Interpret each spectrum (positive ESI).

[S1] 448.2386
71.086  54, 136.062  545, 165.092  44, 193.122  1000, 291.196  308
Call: Tentative composition C21H38NO7S+. Another ion of the same compound would help confirm this. tR 8.4 min.
Peaks: 71.086 = C5H11+; 165.092 = C10H13O2+; 193.122 = C12H17O2+; 291.196 = C18H27O3+

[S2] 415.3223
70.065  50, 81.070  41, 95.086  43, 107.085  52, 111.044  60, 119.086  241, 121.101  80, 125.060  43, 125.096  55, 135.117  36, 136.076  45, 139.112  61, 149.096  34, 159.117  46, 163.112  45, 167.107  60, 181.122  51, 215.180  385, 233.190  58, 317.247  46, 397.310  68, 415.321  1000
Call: By mass alone: 159.117 C12H15+, 149.096 C10H13O+, 139.112 C9H15O+, 136.076 C8H10NO+, 135.117 C10H15+, 125.096 C8H13O+, 125.060 C7H9O2+, 121.101 C9H13+, 119.086 C9H11+, 111.044 C6H7O2+, 107.085 C8H11+, 95.086 C7H11+, 81.070 C6H9+, 70.065 C4H8N+. tR 8.5 min.

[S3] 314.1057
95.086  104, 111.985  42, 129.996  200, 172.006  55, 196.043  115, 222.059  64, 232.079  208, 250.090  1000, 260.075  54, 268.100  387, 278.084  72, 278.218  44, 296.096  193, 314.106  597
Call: Ion C14H20NO5S+, likely [M+H]+ of C14H19NO5S; structure open. tR 9.6 min.
Peaks: 95.086 = C7H11+; 111.985 = C4H2NOS+; 129.996 = C4H4NO2S+; 172.006 = C6H6NO3S+; 196.043 = C9H10NO2S+; 222.059 = C11H12NO2S+; 232.079 = C13H14NOS+; 250.090 = C13H16NO2S+; 260.075 = C14H14NO2S+; 268.100 = C13H18NO3S+; 278.084 = C14H16NO3S+; 296.096 = C14H18NO4S+; 314.106 = C14H20NO5S+ (precursor)
Chance of each structure for C14H19NO5S [M+H]+: O=C(O)CCCCCCCCC(=O)c1nc(C(=O)O)cs1 (in silico): 0.15; something else: 0.85

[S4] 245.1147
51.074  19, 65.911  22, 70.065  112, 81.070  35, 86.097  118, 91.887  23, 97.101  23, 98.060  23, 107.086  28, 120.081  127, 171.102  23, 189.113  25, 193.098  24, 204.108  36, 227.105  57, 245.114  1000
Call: By mass alone: 171.102 C9H15O3+, 120.081 C8H10N+, 107.086 C8H11+, 98.060 C5H8NO+, 97.101 C7H13+, 86.097 C5H12N+, 81.070 C6H9+, 70.065 C4H8N+. Possible markers: 120.081 (phenylalanine immonium), 86.097 (leucine or isoleucine immonium), 70.065 (proline immonium). tR 9.6 min.

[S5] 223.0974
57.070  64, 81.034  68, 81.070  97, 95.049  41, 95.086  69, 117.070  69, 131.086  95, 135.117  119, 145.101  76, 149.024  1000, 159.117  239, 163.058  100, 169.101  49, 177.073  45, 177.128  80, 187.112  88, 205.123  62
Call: Ion C12H15O4+, likely [M+H]+ of C12H14O4; structure open. tR 9.6 min.
Peaks: 57.070 = C4H9+; 81.034 = C5H5O+; 81.070 = C6H9+; 95.049 = C6H7O+; 95.086 = C7H11+; 117.070 = C9H9+; 131.086 = C10H11+; 135.117 = C10H15+; 145.101 = C11H13+; 149.024 = C8H5O3+

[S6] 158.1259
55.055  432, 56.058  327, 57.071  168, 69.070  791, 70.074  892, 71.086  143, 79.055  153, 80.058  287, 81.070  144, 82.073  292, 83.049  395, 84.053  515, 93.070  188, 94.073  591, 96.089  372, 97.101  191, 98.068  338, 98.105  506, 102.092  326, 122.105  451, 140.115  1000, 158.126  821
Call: Ion formula C9H17O2+; adduct and structure open. The selected precursor is its M+1 isotope peak. tR 9.9 min.

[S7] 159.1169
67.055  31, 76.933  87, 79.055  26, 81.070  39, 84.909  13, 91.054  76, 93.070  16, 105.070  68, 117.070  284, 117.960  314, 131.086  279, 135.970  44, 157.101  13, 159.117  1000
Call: Ion formula C12H15+; adduct and structure open. tR 10.4 min.
Peaks: 67.055 = C5H7+; 79.055 = C6H7+; 81.070 = C6H9+; 91.054 = C7H7+; 93.070 = C7H9+; 105.070 = C8H9+; 117.070 = C9H9+; 131.086 = C10H11+; 159.117 = C12H15+ (precursor)

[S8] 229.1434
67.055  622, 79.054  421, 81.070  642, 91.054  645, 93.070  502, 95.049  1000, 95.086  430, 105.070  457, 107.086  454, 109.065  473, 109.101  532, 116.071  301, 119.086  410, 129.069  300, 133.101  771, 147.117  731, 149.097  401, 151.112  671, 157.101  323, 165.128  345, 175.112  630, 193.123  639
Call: Losses from the precursor: 2 H2O to 193.123, 3 H2O to 175.112, CH2O2 + H2O to 165.128. By mass alone: 165.128 C11H17O+, 151.112 C10H15O+, 109.101 C8H13+, 109.065 C7H9O+, 107.086 C8H11+, 95.086 C7H11+, 95.049 C6H7O+, 93.070 C7H9+, 81.070 C6H9+, 79.054 C6H7+, 67.055 C5H7+. tR 10.4 min.

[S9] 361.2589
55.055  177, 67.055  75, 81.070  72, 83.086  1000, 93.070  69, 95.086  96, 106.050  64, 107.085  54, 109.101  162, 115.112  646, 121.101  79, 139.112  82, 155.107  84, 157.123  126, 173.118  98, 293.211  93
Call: Tentative composition C19H37O6+. Another ion of the same compound would help confirm this. tR 10.7 min.
Peaks: 55.055 = C4H7+; 67.055 = C5H7+; 81.070 = C6H9+; 83.086 = C6H11+; 93.070 = C7H9+; 95.086 = C7H11+; 107.085 = C8H11+; 109.101 = C8H13+; 115.112 = C7H15O+; 121.101 = C9H13+; 139.112 = C9H15O+; 155.107 = C9H15O2+; 157.123 = C9H17O2+; 173.118 = C9H17O3+; 293.211 = C18H29O3+

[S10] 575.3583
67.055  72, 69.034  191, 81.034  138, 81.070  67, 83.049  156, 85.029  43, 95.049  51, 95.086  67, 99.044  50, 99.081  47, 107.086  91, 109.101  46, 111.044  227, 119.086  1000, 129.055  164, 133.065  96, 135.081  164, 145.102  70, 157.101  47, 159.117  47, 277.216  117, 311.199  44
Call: Tentative composition C33H51O8+. tR 11.2 min.
Peaks: 67.055 = C5H7+; 69.034 = C4H5O+; 81.034 = C5H5O+; 81.070 = C6H9+; 83.049 = C5H7O+; 85.029 = C4H5O2+; 95.049 = C6H7O+; 95.086 = C7H11+; 99.044 = C5H7O2+; 99.081 = C6H11O+; 107.086 = C8H11+; 109.101 = C8H13+; 111.044 = C6H7O2+; 119.086 = C9H11+; 129.055 = C6H9O3+; 133.065 = C9H9O+; 135.081 = C9H11O+; 145.102 = C11H13+; 157.101 = C12H13+; 159.117 = C12H15+; 277.216 = C18H29O2+

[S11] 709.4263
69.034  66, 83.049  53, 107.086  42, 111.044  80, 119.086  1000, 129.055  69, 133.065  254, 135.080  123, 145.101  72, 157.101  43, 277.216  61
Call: By mass alone: 145.101 C11H13+, 135.080 C9H11O+, 129.055 C6H9O3+, 119.086 C9H11+, 111.044 C6H7O2+, 83.049 C5H7O+, 69.034 C4H5O+. Candidate ion formulas, none certain: C37H61N2O11+ (score 0.08, explains 97%). tR 11.2 min.

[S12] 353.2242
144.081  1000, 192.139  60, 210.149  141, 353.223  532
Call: Tentative composition C22H29N2O2+. tR 11.7 min.
Peaks: 144.081 = C10H10N+; 192.139 = C12H18NO+; 210.149 = C12H20NO2+; 353.223 = C22H29N2O2+ (precursor)

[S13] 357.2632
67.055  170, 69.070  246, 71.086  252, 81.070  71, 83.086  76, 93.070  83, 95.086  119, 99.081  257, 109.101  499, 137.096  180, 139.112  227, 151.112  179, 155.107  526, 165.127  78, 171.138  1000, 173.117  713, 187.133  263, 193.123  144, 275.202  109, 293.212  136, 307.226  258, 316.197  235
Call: Tentative composition C18H38NaO5+. Another ion of the same compound would help confirm this. tR 11.7 min.
Peaks: 67.055 = C5H7+; 69.070 = C5H9+; 71.086 = C5H11+; 81.070 = C6H9+; 83.086 = C6H11+; 93.070 = C7H9+; 95.086 = C7H11+; 99.081 = C6H11O+; 109.101 = C8H13+; 137.096 = C9H13O+; 139.112 = C9H15O+; 151.112 = C10H15O+; 155.107 = C9H15O2+; 165.127 = C11H17O+; 171.138 = C10H19O2+; 173.117 = C9H17O3+; 187.133 = C10H19O3+

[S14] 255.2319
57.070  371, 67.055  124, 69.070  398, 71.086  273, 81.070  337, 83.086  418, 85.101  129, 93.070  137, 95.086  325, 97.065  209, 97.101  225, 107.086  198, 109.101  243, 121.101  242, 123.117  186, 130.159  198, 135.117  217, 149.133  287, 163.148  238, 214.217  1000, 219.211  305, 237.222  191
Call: Ion formula C16H31O2+; adduct and structure open. tR 11.9 min.
Peaks: 57.070 = C4H9+; 67.055 = C5H7+; 69.070 = C5H9+; 71.086 = C5H11+; 81.070 = C6H9+; 83.086 = C6H11+; 85.101 = C6H13+; 93.070 = C7H9+; 95.086 = C7H11+; 97.065 = C6H9O+; 97.101 = C7H13+; 107.086 = C8H11+; 109.101 = C8H13+; 121.101 = C9H13+; 123.117 = C9H15+; 135.117 = C10H15+; 219.211 = C16H27+; 237.222 = C16H29O+

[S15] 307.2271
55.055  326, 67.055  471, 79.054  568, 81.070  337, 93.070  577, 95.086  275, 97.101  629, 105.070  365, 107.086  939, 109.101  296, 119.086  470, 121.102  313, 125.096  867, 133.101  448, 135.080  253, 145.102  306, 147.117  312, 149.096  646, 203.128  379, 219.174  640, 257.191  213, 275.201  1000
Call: A weak lead: FA 18:4;O methyl ester, C19H30O3, [M+H]+. tR 12.2 min.
Peaks: 55.055 = C4H7+; 67.055 = C5H7+; 79.054 = C6H7+; 81.070 = C6H9+; 93.070 = C7H9+; 95.086 = C7H11+; 97.101 = C7H13+; 105.070 = C8H9+; 107.086 = C8H11+; 109.101 = C8H13+; 119.086 = C9H11+; 121.102 = C9H13+; 125.096 = C8H13O+; 133.101 = C10H13+; 135.080 = C9H11O+; 145.102 = C11H13+; 147.117 = C11H15+; 149.096 = C10H13O+; 219.174 = C15H23O+; 257.191 = C18H25O+; 275.201 = C18H27O2+

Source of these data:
Sample origin: Bacteroides thetaiotaomicron
MS platform: Q Exactive
Preparation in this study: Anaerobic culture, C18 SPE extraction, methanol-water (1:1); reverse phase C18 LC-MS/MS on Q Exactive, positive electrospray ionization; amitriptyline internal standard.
This injection: time: 0 h; extract: C18 SPE, methanol-water (1:1); method: C18 reverse phase, positive mode, Q Exactive; strain: VPI-5482; medium: PSB; treatment: Tomato extract
Title: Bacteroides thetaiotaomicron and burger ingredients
